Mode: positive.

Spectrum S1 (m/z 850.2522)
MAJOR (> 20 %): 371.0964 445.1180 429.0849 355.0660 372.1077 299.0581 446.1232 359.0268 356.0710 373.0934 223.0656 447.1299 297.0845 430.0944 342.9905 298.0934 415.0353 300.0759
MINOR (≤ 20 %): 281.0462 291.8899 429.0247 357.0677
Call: Reads as siloxane background ion. A better scan would help confirm this. RT 6.8 min.

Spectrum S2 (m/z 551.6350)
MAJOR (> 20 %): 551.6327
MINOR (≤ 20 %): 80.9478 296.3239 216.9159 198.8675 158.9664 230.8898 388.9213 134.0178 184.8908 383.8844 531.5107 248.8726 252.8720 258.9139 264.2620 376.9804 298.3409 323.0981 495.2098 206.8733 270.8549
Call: Reads as inorganic or metal-containing ion. RT 6.9 min.

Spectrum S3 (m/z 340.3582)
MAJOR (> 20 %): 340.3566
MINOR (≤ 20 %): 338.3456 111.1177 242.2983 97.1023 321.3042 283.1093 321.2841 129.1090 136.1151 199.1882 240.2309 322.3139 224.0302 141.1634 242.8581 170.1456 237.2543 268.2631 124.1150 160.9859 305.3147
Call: Best ion formula, uncertain: C22H46NO+. A better scan would help confirm this. RT 6.4 min.

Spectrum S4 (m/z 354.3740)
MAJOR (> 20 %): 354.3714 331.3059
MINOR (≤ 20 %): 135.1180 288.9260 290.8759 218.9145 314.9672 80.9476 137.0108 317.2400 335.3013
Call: Best ion formula, uncertain: C23H48NO+. A better scan would help confirm this. RT 6.2 min.

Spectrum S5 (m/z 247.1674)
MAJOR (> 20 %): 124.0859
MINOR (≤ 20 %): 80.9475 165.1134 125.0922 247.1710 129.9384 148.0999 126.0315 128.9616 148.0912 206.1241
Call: Best ion formula, uncertain: C16H23O2+. A better scan would help confirm this. Much of the strong signal is not assigned to this ion. RT 6.5 min.

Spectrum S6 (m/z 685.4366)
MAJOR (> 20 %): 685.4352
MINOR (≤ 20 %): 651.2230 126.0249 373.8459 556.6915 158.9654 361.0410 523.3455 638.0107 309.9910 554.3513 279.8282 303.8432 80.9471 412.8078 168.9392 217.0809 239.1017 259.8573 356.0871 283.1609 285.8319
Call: Best ion formula, uncertain: C42H63NaO4P+. Another ion of the same compound would help confirm this. RT 6.3 min.

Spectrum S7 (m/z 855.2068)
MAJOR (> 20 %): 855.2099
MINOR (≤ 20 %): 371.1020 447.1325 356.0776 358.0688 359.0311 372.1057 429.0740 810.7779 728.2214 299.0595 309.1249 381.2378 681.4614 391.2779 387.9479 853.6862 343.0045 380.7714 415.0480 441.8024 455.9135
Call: Best ion formula, uncertain: C42H40NaO18+. RT 6.8 min.

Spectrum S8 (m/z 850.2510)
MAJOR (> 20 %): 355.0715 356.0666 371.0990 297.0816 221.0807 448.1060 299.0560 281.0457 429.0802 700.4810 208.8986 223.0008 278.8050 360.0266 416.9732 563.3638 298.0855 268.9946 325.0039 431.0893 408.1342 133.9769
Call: Reads as siloxane background ion. A better scan would help confirm this. RT 6.8 min.

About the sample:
Sample origin: Homo sapiens
Instrument: maXis
Study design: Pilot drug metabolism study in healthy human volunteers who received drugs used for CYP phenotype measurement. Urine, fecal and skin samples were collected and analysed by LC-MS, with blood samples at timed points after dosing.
Dataset: DrugMetabolism
Accession: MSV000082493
